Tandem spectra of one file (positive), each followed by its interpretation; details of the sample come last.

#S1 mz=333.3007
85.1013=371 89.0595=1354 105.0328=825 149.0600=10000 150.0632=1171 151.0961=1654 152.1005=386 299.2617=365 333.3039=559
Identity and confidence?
Ion C19H41O4+, likely [M+H]+ of C19H40O4; structure open. Eluted at 6.9 min.

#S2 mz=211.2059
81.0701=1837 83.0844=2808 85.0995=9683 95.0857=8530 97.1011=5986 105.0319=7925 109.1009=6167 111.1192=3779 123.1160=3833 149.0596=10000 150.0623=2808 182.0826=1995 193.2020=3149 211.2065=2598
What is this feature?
Low-mass fragments fit 109.1009 C8H13+, 97.1011 C7H13+, 95.0857 C7H11+. Eluted at 7.1 min.

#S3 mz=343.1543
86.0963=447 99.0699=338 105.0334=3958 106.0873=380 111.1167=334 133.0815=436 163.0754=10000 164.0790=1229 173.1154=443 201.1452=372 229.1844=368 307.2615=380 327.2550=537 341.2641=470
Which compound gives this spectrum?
[M+H]+ of C20H22O5; best candidate, uncertain: Di(propylene glycol) dibenzoate, CC(COCC(C)OC(=O)c1ccccc1)OC(=O)c1ccccc1. A better scan would help confirm this. Eluted at 7.1 min.
Candidates for C20H22O5 [M+H]+, with the chance of each: 50% Di(propylene glycol) dibenzoate, CC(COCC(C)OC(=O)c1ccccc1)OC(=O)c1ccccc1; 7% 2-(2-benzoyloxypropoxy)propyl benzoate, CC(COC(=O)c1ccccc1)OCC(C)OC(=O)c1ccccc1; 5% 3-(3-benzoyloxypropoxy)propyl benzoate, O=C(OCCCOCCCOC(=O)c1ccccc1)c1ccccc1; 38% something else

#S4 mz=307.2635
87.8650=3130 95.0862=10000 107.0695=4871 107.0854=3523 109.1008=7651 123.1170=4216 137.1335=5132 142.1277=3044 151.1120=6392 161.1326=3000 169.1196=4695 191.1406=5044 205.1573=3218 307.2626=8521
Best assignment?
Composition C20H35O2+; not identified further. Eluted at 7.2 min.

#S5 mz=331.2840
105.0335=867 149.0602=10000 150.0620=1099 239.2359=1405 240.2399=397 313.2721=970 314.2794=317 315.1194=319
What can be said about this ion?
Composition C19H39O4+; not identified further. Eluted at 7.2 min.

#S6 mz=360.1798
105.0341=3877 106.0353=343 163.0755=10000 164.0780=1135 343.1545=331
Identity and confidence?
[M+NH4]+ of C20H22O5; best candidate, uncertain: Di(propylene glycol) dibenzoate, CC(COCC(C)OC(=O)c1ccccc1)OC(=O)c1ccccc1. Class: Benzene and substituted derivatives. Eluted at 7.2 min.
Candidates for C20H22O5 [M+NH4]+, with the chance of each: 60% Di(propylene glycol) dibenzoate, CC(COCC(C)OC(=O)c1ccccc1)OC(=O)c1ccccc1; 14% 2-(2-benzoyloxypropoxy)propyl benzoate, CC(COC(=O)c1ccccc1)OCC(C)OC(=O)c1ccccc1; 6% 2-(1-benzoyloxypropan-2-yloxy)propyl benzoate, CC(COC(=O)c1ccccc1)OC(C)COC(=O)c1ccccc1; 4% 3-(3-benzoyloxypropoxy)propyl benzoate, O=C(OCCCOCCCOC(=O)c1ccccc1)c1ccccc1; 16% something else

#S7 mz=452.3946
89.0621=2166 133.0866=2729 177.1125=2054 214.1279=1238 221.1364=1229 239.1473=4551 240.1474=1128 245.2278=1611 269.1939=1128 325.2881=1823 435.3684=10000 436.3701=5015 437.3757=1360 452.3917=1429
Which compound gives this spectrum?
Mass differences fit NH3 to 435.3684. Ion formula probably C24H54NO6+. Eluted at 7.2 min.

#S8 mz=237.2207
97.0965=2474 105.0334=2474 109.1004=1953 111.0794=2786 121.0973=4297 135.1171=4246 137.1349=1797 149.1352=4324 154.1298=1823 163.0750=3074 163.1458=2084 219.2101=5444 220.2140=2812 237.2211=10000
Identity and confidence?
Mass differences fit H2O to 219.2101. Ion formula probably C16H29O+. Much of the strong signal is not assigned to this ion. Eluted at 7.3 min.

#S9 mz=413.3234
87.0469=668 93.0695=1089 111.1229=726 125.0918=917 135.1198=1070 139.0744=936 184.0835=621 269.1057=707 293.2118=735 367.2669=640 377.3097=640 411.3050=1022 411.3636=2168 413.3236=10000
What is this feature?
Low-mass fragments fit 93.0695 C7H9+. Eluted at 7.3 min.

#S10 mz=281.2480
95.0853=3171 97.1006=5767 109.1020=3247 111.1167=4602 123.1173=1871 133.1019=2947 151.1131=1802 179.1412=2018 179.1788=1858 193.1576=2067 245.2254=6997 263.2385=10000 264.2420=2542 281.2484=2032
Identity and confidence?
Mass differences fit 2 H2O to 245.2254. Ion C18H33O2+, likely [M+H]+ of C18H32O2; structure open. Eluted at 7.4 min.

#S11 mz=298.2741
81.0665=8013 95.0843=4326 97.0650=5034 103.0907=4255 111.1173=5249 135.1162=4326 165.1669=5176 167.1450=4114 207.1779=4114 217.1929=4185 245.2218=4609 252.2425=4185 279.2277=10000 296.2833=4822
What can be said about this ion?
Ion formula probably C18H36NO2+. Much of the strong signal is not assigned to this ion. Eluted at 7.4 min.

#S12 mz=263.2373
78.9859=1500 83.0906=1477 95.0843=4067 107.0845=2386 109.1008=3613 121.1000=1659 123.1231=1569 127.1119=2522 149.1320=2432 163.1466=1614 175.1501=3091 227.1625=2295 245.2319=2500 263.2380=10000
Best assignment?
Composition C18H31O+; not identified further. Eluted at 7.4 min.

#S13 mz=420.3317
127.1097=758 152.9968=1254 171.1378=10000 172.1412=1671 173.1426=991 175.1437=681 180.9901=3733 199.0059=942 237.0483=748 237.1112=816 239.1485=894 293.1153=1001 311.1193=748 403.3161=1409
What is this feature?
Tentatively Triethylene glycol bis(2-ethylhexanoate), CCCCC(CC)C(=O)OCCOCCOCCOC(=O)C(CC)CCCC or a related isomer (C22H42O6, [M+NH4]+). A better scan would help confirm this. Eluted at 7.5 min.
Candidates for C22H42O6 [M+NH4]+, with the chance of each: 13% Triethylene glycol bis(2-ethylhexanoate), CCCCC(CC)C(=O)OCCOCCOCCOC(=O)C(CC)CCCC; 3% Span 40, CCCCCCCCCCCCCCCC(=O)OCC(O)C1OCC(O)C1O; 84% something else

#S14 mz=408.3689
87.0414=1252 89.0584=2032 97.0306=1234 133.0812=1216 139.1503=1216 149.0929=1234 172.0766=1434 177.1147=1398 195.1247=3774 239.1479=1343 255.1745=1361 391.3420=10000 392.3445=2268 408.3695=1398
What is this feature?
Mass differences fit NH3 to 391.3420. Ion formula probably C22H50NO5+. Much of the strong signal is not assigned to this ion. Eluted at 7.5 min.

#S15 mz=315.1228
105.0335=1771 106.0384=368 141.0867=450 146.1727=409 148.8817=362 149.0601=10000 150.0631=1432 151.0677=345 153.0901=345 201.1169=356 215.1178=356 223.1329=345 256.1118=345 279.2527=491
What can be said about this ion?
Tentatively Diethylene glycol dibenzoate, O=C(OCCOCCOC(=O)c1ccccc1)c1ccccc1 or a related isomer (C18H18O5, [M+H]+). A better scan would help confirm this. Eluted at 7.5 min.
Candidates for C18H18O5 [M+H]+, with the chance of each: 39% Diethylene glycol dibenzoate, O=C(OCCOCCOC(=O)c1ccccc1)c1ccccc1; 61% something else

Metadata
Source: Homo sapiens
Acquired on: maXis
Preparation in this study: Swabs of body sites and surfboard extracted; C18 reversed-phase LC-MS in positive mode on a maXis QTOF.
Material: skin swab: Hand
Method: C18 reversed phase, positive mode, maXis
Study: Surferbiome Ireland
